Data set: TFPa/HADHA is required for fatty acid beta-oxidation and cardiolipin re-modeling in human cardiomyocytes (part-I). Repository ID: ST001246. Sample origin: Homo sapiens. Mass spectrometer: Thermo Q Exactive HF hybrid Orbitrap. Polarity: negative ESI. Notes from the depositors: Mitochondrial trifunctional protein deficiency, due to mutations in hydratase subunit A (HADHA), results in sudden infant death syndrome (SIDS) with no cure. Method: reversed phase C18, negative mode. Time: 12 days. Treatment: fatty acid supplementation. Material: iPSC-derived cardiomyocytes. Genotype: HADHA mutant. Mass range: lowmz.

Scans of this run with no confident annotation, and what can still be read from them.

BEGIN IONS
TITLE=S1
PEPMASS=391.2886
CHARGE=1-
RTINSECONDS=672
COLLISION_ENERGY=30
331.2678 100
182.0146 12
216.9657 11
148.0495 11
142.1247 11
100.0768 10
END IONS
Precursor loses C2H4O2 to 331.2678. Tentative formulas, best first: C21H43O4S- 0.10.

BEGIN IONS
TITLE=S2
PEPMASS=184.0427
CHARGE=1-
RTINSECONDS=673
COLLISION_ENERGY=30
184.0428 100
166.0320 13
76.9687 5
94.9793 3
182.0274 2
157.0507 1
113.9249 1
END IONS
Precursor loses H2O to 166.0320.

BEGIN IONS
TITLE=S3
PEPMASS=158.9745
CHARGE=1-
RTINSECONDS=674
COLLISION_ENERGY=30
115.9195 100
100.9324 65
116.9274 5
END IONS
Likely inorganic or metal-containing ion.

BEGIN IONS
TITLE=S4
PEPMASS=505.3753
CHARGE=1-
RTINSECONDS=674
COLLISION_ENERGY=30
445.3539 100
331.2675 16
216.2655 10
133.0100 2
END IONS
Ion formula C27H53O8-; adduct and structure open. This scan alone may not settle the call.
Assigned peaks: 445.3539 C25H49O6- loss of C2H4O2

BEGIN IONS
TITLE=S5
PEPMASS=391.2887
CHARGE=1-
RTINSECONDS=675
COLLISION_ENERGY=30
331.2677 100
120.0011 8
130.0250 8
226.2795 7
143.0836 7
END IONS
Precursor loses C2H4O2 to 331.2677. Tentative formulas, best first: C21H43O4S- 0.17.

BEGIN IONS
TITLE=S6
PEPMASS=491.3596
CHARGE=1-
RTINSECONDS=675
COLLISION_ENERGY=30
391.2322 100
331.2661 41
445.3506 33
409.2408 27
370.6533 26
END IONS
Ion formula probably C26H51O8-. This scan alone may not settle the call.

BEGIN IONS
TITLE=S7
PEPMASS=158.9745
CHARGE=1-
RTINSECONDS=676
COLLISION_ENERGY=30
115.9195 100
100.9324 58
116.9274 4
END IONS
Likely inorganic or metal-containing ion.

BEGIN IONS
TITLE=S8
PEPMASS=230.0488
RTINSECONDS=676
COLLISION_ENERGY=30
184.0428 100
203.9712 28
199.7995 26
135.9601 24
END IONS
Likely inorganic or metal-containing ion.

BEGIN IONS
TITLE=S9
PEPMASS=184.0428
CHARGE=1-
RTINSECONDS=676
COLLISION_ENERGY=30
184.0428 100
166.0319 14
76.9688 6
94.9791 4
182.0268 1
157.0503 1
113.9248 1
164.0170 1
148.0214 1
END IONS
Precursor loses H2O to 166.0319.

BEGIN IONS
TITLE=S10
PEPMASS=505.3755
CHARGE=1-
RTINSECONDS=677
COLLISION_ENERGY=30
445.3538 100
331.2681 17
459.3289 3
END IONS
Ion formula probably C27H53O8-.
Assigned peaks: 445.3538 C25H49O6- loss of C2H4O2

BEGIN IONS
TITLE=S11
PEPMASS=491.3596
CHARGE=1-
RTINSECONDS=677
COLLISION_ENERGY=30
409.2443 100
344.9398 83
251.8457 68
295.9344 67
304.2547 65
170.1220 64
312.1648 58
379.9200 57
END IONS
Ion formula C26H51O8-; adduct and structure open. This scan alone may not settle the call. Much of the strong signal is not assigned to this ion.

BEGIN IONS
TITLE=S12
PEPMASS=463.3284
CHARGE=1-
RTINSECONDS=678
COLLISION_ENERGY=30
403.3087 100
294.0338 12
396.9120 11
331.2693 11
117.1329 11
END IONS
Ion formula C24H47O8-; adduct and structure open. This scan alone may not settle the call.

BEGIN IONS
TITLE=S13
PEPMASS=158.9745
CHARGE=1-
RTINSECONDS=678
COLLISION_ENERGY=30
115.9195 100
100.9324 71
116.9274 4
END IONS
Likely inorganic or metal-containing ion.

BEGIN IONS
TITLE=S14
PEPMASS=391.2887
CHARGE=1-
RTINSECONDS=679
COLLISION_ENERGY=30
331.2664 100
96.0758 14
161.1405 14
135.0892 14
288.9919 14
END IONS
Precursor loses C2H4O2 to 331.2664.

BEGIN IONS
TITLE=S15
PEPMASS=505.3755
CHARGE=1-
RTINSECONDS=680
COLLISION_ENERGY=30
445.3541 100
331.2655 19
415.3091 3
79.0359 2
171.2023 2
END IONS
Ion formula probably C27H53O8-.
Assigned peaks: 445.3541 C25H49O6- loss of C2H4O2
